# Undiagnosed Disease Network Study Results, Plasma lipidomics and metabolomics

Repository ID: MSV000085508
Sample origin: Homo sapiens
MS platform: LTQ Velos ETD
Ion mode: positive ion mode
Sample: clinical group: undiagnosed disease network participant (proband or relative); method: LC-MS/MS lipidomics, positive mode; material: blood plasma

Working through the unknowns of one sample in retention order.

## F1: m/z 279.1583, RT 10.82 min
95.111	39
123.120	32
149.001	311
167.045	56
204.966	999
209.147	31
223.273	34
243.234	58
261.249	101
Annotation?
Ion formula C16H23O4+; adduct and structure open. This scan alone may not settle the call. Some main peaks are unassigned, so the spectrum may be mixed.

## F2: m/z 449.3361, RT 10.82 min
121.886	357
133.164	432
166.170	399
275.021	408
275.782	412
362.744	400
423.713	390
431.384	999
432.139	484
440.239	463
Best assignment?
Best ion formula, uncertain: C26H45N2O4+. This scan alone may not settle the call.

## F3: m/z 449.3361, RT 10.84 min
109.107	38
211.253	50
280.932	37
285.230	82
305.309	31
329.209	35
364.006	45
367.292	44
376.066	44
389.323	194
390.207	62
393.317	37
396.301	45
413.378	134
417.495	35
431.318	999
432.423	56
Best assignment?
Best ion formula, uncertain: C26H45N2O4+. This scan alone may not settle the call. Some main peaks are unassigned, so the spectrum may be mixed.

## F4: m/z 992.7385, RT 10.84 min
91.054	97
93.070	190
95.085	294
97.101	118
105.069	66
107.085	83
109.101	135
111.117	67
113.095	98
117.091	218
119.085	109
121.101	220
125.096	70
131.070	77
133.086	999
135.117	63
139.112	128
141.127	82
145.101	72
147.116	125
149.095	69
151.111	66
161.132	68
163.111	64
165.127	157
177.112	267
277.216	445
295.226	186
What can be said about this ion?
Best ion formula, uncertain: C50H106NO17+. This scan alone may not settle the call.
Candidates for C50H102O17 [M+NH4]+, with the chance of each: CCCCCCCCCCCCCCCCCCOCCOCCOCCOCCOCCOCCOCCOCCOCCOCCOCCOCCOCCOCCOCCOCCO: 31% | CC(C)CCCCCCCCCCCCCCCOCCOCCOCCOCCOCCOCCOCCOCCOCCOCCOCCOCCOCCOCCOCCOCCO: 3% | something else: 66%

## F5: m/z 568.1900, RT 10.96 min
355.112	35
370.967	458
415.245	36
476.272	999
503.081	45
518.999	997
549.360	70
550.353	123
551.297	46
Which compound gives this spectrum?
Reads as siloxane background ion. This scan alone may not settle the call.

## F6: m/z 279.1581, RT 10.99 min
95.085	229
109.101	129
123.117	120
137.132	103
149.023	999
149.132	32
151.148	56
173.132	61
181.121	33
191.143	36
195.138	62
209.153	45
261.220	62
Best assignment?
Likely formula C16H22O4 ([M+H]+, ion C16H23O4+). Likely class: Benzene and substituted derivatives.
Candidates for C16H22O4 [M+H]+, with the chance of each: Dibutyl phthalate, CCCCOC(=O)c1ccccc1C(=O)OCCCC: 30% | Diisobutyl phthalate, CC(C)COC(=O)c1ccccc1C(=O)OCC(C)C: 7% | MEHP, CCCCC(CC)COC(=O)c1ccccc1C(=O)O: 5% | something else: 58%

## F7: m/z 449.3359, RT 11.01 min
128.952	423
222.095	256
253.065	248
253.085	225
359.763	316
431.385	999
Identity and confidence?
Best ion formula, uncertain: C26H45N2O4+. This scan alone may not settle the call.

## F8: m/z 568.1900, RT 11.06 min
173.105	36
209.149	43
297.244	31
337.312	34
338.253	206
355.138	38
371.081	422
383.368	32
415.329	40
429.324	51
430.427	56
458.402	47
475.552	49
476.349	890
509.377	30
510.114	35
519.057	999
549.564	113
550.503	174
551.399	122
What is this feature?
Reads as siloxane background ion. This scan alone may not settle the call.
